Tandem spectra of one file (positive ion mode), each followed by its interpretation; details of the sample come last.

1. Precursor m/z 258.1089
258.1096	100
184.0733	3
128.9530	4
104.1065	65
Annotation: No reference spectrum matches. Ranked ion formulas (unconfirmed): C8H21NO6P+, score 0.61. If C8H21NO6P+: assigned ions: 184.0733 C5H15NO4P+, 104.1065 C5H14NO+. It comes off at 3.5 min.

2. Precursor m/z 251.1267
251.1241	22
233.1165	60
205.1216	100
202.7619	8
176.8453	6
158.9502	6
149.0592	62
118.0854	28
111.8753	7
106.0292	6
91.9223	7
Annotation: Ion formula probably C14H19O4+. Another ion of the same compound would help confirm this. (p = 0.79). It comes off at 3.5 min.
Fragment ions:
  149.0592: C9H9O2+
  205.1216: C13H17O2+
  233.1165: C14H17O3+
  251.1241: C14H19O4+ (precursor)

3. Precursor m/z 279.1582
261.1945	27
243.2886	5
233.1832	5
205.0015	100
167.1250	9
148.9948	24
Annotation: Ion formula probably C16H23O4+. This scan alone may not settle the call. Some main peaks are unassigned, so the spectrum may be mixed. It comes off at 3.6 min.

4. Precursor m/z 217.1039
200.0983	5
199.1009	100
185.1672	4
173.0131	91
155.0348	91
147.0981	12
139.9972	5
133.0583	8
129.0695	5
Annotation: Ion formula probably C9H14N4NaO+. This scan alone may not settle the call. Some main peaks are unassigned, so the spectrum may be mixed. It comes off at 3.7 min.

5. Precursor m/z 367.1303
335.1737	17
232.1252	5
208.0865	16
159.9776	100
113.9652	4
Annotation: Ion formula C17H23N2O5S+; adduct and structure open. This scan alone may not settle the call. Some main peaks are unassigned, so the spectrum may be mixed. It comes off at 3.7 min.

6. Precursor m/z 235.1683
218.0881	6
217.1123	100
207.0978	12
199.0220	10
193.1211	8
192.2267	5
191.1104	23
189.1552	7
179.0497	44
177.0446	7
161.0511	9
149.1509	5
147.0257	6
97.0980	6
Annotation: Ion formula probably C15H23O2+. This scan alone may not settle the call. Some main peaks are unassigned, so the spectrum may be mixed. It comes off at 3.7 min.

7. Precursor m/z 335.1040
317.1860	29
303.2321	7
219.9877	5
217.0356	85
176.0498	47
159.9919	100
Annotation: Ion formula C16H19N2O4S+; adduct and structure open. Class: Peptidomimetics. This scan alone may not settle the call. (p = 0.98). It comes off at 3.9 min.
Fragment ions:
  217.0356: C11H7NO4+•

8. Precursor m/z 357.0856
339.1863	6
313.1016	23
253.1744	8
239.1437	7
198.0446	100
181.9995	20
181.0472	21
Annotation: Likely Penicillin G, CC1(C)SC2C(NC(=O)Cc3ccccc3)C(=O)N2C1C(=O)O or a close isomer (C16H18N2O4S, [M+Na]+). Class: Peptidomimetics. This scan alone may not settle the call. (p = 0.83). It comes off at 3.9 min.
Ranked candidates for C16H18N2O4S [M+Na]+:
  Penicillin G, CC1(C)SC2C(NC(=O)Cc3ccccc3)C(=O)N2C1C(=O)O 0.83
  not listed 0.17
Fragment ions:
  181.0472: C7H10NaO4+
  198.0446: C8H10N2O2S+•

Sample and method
Organism or sample type: Homo sapiens
MS platform: LTQ Orbitrap Velos
Method: lipidomics, positive mode
Treatment: MERS-CoV delta4b mutant infection
Time: 7 hours
Material: Calu-3 2B4 cells
Project: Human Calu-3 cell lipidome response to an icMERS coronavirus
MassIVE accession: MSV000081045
